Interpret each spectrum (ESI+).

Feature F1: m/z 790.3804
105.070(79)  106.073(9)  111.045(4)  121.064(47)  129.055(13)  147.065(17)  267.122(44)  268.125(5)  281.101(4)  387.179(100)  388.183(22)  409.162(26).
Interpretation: Ion formula probably C44H56NO12+. Another ion of the same compound would help confirm this. Elutes at 5.3 min.

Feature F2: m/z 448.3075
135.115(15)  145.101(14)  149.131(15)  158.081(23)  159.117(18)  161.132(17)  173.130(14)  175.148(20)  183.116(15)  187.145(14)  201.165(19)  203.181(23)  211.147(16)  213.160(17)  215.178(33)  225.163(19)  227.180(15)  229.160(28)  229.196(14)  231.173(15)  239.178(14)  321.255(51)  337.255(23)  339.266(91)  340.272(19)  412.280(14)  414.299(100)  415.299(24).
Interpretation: Ion formula C26H42NO5+; adduct and structure open. Elutes at 5.4 min.

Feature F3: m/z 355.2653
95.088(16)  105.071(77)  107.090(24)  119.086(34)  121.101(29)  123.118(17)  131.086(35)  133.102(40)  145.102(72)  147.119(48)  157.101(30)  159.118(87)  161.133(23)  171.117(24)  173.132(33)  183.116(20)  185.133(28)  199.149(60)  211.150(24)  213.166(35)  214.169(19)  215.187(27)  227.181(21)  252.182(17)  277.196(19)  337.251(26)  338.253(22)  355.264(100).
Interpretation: By mass alone: 157.101 C12H13+, 133.102 C10H13+, 121.101 C9H13+. No confident formula. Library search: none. Elutes at 4.8 min.

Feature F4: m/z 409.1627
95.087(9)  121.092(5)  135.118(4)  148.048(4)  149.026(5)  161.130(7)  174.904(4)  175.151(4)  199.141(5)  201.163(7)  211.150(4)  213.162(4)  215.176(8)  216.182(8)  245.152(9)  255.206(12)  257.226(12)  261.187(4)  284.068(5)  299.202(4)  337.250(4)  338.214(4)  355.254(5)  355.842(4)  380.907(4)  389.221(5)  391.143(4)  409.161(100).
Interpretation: Ion formula probably C22H26NaO6+. This scan alone may not settle the call. Elutes at 5.3 min.

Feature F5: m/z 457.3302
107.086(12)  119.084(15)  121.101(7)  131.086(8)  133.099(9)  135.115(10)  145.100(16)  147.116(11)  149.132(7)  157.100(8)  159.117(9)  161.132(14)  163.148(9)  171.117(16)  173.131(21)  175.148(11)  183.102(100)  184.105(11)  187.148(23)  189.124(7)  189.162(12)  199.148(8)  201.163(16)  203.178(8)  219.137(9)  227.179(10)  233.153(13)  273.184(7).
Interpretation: Ion formula C29H45O4+; adduct and structure open. Elutes at 5.4 min.
Possible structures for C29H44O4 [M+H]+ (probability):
  30-Norhederagenin, C=C1CCC2(C(=O)O)CCC3(C)C(=CCC4C5(C)CCC(O)C(C)(CO)C5CCC43C)C2C1: 18%
  none of these: 82%

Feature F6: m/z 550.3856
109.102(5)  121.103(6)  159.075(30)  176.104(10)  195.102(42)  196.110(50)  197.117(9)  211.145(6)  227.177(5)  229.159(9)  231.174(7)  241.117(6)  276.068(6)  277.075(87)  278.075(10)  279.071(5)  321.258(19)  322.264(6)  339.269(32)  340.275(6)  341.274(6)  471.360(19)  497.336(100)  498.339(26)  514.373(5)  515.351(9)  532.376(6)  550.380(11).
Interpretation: Ion formula probably C30H52N3O6+. This scan alone may not settle the call. Elutes at 5.1 min.

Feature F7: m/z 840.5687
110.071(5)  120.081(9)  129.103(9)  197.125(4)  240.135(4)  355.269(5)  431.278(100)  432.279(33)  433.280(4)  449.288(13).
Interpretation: Ion formula probably C48H80NaO10+. What was isolated is the M+1 isotope of that ion. Elutes at 5.2 min.

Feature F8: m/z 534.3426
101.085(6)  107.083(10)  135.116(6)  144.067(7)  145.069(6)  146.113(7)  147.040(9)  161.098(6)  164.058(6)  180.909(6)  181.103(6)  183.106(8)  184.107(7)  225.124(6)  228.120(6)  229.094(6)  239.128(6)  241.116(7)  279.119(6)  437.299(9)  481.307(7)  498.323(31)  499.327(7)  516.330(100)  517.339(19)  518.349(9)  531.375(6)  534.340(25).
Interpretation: Precursor loses H2O to 516.330, 2 H2O to 498.323. Peaks explained: 516.330 C30H46NO6+, 239.128 C13H19O4+, 135.116 C10H15+. Ion formula probably C30H48NO7+. Elutes at 5.2 min.

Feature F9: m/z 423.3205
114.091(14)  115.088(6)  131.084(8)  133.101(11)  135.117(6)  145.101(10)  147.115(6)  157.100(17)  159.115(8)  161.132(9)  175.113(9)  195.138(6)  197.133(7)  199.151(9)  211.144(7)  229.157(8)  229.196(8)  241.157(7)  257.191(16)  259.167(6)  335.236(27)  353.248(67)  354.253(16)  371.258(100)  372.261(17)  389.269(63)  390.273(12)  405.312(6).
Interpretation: By mass alone: 161.132 C12H17+, 145.101 C11H13+, 133.101 C10H13+, 114.091 C6H12NO+. No confident formula. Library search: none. Elutes at 5.2 min.

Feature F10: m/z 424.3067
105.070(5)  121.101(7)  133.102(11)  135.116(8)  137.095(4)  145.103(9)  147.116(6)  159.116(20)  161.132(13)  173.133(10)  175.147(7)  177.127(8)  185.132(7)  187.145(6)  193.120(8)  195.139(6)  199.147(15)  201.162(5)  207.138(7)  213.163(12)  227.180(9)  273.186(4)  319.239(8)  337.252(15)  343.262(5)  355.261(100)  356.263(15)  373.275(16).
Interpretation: Fragments: 213.163 C16H21+, 199.147 C15H19+, 161.132 C12H17+, 159.116 C12H15+. Ion formula probably C24H42NO5+. Elutes at 5.0 min.

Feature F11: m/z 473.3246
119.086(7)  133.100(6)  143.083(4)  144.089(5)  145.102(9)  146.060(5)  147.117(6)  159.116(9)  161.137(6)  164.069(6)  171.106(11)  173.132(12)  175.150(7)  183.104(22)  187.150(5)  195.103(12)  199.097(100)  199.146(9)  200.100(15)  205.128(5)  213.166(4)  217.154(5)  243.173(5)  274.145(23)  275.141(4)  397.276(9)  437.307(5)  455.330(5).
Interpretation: Ion formula C29H45O5+; adduct and structure open. This scan alone may not settle the call. Elutes at 5.1 min.

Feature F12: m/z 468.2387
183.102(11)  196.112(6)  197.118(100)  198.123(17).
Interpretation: Candidate ion formulas, none certain: C22H39NNaO6S+ (score 0.25, explains 83%). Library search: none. Elutes at 5.5 min.

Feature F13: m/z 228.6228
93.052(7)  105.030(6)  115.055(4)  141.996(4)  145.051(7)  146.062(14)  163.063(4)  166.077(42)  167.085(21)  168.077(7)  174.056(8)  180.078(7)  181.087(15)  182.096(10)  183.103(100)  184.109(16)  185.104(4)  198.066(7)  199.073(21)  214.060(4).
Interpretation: No confident formula. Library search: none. Elutes at 5.3 min.

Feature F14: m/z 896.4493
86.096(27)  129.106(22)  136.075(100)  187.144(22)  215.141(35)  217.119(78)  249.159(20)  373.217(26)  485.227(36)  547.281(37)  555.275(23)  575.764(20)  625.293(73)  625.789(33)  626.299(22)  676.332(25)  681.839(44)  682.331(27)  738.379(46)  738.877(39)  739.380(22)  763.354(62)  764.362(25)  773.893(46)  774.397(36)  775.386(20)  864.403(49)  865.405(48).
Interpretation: Precursor loses CH5N to 865.405. By mass alone: 86.096 C5H12N+. Commonly read as 86.096 (leucine or isoleucine immonium), though other structures fit. No confident formula. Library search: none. Elutes at 4.9 min.

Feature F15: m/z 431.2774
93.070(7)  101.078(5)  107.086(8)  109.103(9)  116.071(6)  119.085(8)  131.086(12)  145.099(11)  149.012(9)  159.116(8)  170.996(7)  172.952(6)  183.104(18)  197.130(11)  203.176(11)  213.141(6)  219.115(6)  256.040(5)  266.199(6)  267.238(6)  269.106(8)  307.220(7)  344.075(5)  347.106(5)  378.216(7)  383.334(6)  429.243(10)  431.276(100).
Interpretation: Ion formula C24H40NaO5+; adduct and structure open. This scan alone may not settle the call. Elutes at 5.0 min.

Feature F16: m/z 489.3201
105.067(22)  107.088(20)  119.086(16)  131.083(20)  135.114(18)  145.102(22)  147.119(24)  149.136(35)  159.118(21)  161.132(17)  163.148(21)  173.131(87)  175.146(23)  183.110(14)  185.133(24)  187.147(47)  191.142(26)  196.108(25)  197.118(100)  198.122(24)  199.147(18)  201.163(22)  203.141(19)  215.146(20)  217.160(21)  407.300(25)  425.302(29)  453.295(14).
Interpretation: Ion formula C29H45O6+; adduct and structure open. Elutes at 4.9 min.

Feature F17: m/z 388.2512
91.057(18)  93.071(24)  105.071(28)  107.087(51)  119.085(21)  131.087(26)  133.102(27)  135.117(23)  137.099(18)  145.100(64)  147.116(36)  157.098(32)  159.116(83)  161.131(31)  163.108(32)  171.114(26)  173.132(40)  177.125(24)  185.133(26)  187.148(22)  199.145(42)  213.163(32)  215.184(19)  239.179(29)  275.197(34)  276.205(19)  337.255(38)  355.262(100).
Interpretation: By mass alone: 173.132 C13H17+, 159.116 C12H15+, 147.116 C11H15+, 145.100 C11H13+, 135.117 C10H15+. No confident formula. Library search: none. Elutes at 5.0 min.

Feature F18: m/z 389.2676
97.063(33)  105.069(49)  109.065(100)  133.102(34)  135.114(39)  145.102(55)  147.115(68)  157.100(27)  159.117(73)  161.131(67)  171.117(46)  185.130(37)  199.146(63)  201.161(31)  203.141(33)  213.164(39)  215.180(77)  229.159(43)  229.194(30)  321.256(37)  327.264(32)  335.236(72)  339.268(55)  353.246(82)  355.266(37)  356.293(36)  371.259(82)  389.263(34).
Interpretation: Precursor loses 2 H2O to 353.246, 3 H2O to 335.236. Ion formula C24H37O4+; adduct and structure open. Elutes at 5.5 min.

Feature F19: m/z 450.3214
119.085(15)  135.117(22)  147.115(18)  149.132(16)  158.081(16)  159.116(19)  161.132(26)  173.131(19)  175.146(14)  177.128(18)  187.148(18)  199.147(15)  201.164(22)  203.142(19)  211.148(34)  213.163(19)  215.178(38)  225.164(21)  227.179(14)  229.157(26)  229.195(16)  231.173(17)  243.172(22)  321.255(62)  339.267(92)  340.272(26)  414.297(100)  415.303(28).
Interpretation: Ion formula C26H44NO5+; adduct and structure open. Class: Steroids and steroid derivatives. Elutes at 5.4 min.

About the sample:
Species: Mus musculus
Acquired on: impact
Study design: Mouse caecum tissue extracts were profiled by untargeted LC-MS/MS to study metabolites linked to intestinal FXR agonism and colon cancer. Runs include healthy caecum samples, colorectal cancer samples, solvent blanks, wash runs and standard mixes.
This injection: extract: methanol-water (1:1); method: C18 RP-UHPLC, Bruker Maxis Impact, positive ESI; material: caecum tissue; health: healthy
Study: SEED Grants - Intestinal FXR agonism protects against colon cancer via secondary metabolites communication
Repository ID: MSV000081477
